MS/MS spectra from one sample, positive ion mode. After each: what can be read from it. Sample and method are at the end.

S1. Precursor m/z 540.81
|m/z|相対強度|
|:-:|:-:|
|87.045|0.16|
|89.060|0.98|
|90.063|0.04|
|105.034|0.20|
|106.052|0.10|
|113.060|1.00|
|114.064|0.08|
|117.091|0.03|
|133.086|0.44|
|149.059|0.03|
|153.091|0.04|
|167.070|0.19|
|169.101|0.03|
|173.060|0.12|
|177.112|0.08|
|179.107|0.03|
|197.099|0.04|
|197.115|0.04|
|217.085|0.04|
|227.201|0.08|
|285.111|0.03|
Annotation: Fragments with one fitting formula: 113.060 C6H9O2+, 89.060 C4H9O2+, 87.045 C4H7O2+. Commonly read as 89.060 (polyethylene glycol unit), though other structures fit. Retention time: 13.4 min.

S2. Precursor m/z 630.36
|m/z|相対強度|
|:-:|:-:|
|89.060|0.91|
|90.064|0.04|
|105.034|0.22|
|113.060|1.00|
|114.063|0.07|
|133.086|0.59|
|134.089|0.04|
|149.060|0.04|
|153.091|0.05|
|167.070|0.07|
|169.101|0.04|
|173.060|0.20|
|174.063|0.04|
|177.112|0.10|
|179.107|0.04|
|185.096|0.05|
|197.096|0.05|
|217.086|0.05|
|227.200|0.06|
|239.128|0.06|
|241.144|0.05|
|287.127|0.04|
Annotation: Fragments with one fitting formula: 113.060 C6H9O2+, 89.060 C4H9O2+. Commonly read as 89.060 (polyethylene glycol unit), though other structures fit. Retention time: 13.3 min.

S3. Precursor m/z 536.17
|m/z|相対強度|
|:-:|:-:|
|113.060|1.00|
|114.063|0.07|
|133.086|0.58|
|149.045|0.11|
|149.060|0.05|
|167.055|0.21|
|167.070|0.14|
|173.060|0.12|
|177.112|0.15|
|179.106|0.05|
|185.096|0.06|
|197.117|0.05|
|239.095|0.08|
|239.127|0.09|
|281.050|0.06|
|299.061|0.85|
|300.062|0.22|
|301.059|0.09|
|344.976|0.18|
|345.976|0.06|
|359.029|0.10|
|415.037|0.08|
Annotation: Reads as siloxane background ion. Retention time: 13.3 min.

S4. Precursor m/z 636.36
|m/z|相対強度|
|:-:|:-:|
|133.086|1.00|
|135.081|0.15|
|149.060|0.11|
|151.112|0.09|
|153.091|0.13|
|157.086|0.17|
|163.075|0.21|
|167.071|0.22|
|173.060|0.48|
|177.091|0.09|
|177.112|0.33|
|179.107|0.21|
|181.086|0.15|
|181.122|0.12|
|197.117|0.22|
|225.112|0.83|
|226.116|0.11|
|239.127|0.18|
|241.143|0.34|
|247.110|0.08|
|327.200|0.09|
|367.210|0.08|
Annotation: Fragments with one fitting formula: 135.081 C9H11O+. Retention time: 13.3 min.

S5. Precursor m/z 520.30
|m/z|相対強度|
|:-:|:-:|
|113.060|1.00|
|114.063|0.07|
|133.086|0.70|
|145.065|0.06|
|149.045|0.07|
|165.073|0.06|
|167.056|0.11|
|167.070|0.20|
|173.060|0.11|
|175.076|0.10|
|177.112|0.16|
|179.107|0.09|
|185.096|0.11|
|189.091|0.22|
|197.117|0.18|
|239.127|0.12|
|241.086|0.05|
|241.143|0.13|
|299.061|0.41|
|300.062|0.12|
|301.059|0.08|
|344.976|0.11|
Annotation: Fragments with one fitting formula: 149.045 C5H9O5+, 113.060 C6H9O2+. Retention time: 13.3 min.

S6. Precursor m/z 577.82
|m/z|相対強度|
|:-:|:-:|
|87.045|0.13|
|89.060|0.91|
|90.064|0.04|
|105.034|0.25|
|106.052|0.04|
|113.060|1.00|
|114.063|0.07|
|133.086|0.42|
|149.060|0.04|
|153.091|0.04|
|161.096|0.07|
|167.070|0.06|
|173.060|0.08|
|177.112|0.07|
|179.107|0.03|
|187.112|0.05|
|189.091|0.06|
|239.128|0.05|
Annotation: Fragments with one fitting formula: 113.060 C6H9O2+, 89.060 C4H9O2+, 87.045 C4H7O2+. Commonly read as 89.060 (polyethylene glycol unit), though other structures fit. Retention time: 13.3 min.

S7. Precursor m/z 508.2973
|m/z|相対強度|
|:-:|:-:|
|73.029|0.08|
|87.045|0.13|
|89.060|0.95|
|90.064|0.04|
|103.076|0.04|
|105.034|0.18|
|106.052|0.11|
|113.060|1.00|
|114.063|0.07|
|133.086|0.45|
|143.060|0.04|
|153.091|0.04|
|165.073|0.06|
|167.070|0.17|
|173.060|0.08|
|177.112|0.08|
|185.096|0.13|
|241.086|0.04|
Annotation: Fragments with one fitting formula: 113.060 C6H9O2+, 89.060 C4H9O2+, 87.045 C4H7O2+, 73.029 C3H5O2+. Commonly read as 89.060 (polyethylene glycol unit), though other structures fit. Retention time: 13.2 min.

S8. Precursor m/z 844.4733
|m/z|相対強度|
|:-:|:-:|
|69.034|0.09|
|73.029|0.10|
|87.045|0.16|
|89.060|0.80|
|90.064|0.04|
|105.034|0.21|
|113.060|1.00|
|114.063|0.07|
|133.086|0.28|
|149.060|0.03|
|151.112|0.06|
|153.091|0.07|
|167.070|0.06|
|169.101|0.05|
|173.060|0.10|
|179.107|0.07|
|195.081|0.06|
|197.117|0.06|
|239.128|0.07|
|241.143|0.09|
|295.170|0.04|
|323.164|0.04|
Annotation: Fragments with one fitting formula: 113.060 C6H9O2+, 89.060 C4H9O2+, 87.045 C4H7O2+, 73.029 C3H5O2+, 69.034 C4H5O+. Commonly read as 89.060 (polyethylene glycol unit), though other structures fit. Retention time: 13.5 min.

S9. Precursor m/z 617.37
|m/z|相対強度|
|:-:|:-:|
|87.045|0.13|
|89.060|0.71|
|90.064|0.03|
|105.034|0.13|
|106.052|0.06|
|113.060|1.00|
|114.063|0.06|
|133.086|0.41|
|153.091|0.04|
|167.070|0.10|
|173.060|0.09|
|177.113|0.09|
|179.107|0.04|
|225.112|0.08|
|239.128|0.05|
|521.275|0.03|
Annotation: Fragments with one fitting formula: 113.060 C6H9O2+, 89.060 C4H9O2+, 87.045 C4H7O2+. Commonly read as 89.060 (polyethylene glycol unit), though other structures fit. Retention time: 13.5 min.

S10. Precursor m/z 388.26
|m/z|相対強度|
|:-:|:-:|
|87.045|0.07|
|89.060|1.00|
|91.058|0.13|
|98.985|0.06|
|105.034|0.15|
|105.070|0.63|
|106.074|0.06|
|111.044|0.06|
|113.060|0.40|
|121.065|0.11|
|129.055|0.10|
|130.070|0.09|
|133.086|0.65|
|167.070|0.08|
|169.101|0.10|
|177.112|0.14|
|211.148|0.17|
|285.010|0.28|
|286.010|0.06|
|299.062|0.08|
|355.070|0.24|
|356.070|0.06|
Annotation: Reads as siloxane background ion. A better scan would help confirm this. Retention time: 13.5 min.

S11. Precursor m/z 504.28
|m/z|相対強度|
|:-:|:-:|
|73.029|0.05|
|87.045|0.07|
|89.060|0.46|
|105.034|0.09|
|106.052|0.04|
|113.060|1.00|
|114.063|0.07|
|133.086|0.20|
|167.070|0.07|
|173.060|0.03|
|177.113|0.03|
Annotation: Fragments with one fitting formula: 113.060 C6H9O2+, 89.060 C4H9O2+, 87.045 C4H7O2+. Commonly read as 89.060 (polyethylene glycol unit), though other structures fit. Retention time: 13.4 min.

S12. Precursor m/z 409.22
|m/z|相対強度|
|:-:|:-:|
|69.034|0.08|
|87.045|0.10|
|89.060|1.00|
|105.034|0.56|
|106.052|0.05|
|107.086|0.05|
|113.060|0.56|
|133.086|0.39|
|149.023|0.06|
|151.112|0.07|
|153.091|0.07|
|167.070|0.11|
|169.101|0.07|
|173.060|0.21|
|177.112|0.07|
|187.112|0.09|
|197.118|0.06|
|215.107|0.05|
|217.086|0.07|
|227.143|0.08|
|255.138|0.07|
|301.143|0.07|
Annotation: Fragments with one fitting formula: 113.060 C6H9O2+, 107.086 C8H11+, 89.060 C4H9O2+, 87.045 C4H7O2+, 69.034 C4H5O+. Commonly read as 89.060 (polyethylene glycol unit), though other structures fit. Retention time: 13.4 min.

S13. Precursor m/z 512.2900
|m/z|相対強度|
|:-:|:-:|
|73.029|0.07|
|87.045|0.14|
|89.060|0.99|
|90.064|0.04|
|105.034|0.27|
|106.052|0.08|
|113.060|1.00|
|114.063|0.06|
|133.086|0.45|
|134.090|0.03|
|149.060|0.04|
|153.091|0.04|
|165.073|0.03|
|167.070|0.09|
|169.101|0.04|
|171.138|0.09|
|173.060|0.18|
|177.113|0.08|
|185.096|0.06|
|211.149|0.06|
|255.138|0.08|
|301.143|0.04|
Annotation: Fragments with one fitting formula: 113.060 C6H9O2+, 89.060 C4H9O2+, 87.045 C4H7O2+, 73.029 C3H5O2+. Commonly read as 89.060 (polyethylene glycol unit), though other structures fit. Retention time: 13.3 min.

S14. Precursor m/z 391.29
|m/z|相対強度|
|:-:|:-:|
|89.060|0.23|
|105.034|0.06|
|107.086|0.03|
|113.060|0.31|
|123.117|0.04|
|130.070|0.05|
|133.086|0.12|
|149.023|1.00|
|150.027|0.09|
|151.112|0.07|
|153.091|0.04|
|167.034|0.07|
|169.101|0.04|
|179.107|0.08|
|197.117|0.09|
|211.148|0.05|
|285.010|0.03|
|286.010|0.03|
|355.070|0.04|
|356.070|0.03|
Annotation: Fragments with one fitting formula: 113.060 C6H9O2+, 89.060 C4H9O2+. Commonly read as 89.060 (polyethylene glycol unit), though other structures fit. Retention time: 13.5 min.

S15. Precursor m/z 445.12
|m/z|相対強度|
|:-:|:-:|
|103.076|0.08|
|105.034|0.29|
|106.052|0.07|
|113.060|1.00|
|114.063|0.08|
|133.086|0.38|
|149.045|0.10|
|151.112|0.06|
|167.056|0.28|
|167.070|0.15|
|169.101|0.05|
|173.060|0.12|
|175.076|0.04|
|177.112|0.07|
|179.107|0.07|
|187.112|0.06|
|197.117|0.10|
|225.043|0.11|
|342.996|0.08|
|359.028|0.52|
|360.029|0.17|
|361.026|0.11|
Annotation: Reads as siloxane background ion. Retention time: 13.5 min.

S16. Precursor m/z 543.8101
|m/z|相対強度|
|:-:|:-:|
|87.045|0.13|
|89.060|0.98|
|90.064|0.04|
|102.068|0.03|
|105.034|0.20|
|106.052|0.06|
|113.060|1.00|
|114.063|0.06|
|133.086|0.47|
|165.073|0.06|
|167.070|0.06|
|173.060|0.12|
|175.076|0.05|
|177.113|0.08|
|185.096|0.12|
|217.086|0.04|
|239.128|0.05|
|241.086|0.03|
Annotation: Fragments with one fitting formula: 113.060 C6H9O2+, 89.060 C4H9O2+, 87.045 C4H7O2+. Commonly read as 89.060 (polyethylene glycol unit), though other structures fit. Retention time: 13.2 min.

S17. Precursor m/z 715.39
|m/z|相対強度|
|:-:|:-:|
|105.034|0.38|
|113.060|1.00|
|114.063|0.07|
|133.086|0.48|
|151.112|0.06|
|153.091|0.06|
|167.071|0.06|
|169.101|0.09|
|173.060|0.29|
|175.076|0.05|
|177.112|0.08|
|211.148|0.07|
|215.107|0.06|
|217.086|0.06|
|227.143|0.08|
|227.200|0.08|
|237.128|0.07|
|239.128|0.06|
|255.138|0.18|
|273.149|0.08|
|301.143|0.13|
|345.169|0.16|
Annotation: Fragments with one fitting formula: 113.060 C6H9O2+. Retention time: 13.3 min.

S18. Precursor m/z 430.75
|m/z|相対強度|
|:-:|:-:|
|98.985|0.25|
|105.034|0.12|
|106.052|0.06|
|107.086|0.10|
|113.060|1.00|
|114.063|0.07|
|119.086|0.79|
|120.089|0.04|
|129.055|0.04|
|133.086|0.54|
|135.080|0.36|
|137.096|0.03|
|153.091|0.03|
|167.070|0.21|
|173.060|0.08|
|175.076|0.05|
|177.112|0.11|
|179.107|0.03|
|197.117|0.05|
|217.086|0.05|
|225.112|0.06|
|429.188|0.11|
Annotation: Fragments with one fitting formula: 119.086 C9H11+, 113.060 C6H9O2+, 107.086 C8H11+. Retention time: 13.5 min.

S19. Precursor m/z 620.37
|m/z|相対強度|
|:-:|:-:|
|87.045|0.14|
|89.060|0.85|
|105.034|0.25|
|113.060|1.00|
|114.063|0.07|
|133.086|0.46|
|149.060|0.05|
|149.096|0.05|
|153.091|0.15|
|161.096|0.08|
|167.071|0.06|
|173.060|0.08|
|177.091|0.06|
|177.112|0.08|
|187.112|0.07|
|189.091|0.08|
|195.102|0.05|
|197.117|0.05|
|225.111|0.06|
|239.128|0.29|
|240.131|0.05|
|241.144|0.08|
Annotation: Fragments with one fitting formula: 113.060 C6H9O2+, 89.060 C4H9O2+, 87.045 C4H7O2+. Commonly read as 89.060 (polyethylene glycol unit), though other structures fit. Retention time: 13.4 min.

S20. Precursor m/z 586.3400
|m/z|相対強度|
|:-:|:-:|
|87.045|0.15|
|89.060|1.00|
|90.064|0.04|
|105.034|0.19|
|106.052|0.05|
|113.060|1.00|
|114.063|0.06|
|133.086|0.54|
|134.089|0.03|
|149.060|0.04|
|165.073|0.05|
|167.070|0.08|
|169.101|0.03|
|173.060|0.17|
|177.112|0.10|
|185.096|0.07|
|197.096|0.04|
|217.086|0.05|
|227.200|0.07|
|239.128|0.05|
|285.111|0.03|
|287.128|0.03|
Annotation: Fragments with one fitting formula: 113.060 C6H9O2+, 89.060 C4H9O2+, 87.045 C4H7O2+. Commonly read as 89.060 (polyethylene glycol unit), though other structures fit. Retention time: 13.2 min.

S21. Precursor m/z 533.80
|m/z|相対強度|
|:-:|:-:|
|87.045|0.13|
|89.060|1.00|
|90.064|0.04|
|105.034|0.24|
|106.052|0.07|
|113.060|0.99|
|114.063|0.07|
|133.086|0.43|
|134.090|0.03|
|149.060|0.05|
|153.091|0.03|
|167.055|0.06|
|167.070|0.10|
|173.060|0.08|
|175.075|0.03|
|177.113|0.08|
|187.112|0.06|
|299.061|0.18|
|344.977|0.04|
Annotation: Fragments with one fitting formula: 113.060 C6H9O2+, 89.060 C4H9O2+, 87.045 C4H7O2+. Commonly read as 89.060 (polyethylene glycol unit), though other structures fit. Retention time: 13.4 min.

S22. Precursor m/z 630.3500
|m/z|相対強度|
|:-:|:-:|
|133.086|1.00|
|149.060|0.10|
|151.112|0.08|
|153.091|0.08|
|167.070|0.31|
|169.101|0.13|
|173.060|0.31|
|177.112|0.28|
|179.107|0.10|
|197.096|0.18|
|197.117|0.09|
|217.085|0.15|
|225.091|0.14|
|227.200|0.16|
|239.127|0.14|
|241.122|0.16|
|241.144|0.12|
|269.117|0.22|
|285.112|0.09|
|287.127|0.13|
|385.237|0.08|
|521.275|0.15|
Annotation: Not annotated. Retention time: 13.5 min.

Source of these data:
Source: Theonella swinhoei
Mass spectrometer: Q Exactive
Preparation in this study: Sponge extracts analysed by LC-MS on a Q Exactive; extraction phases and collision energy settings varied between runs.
Title: Theonella swinhoei (white chemotype)
Accession: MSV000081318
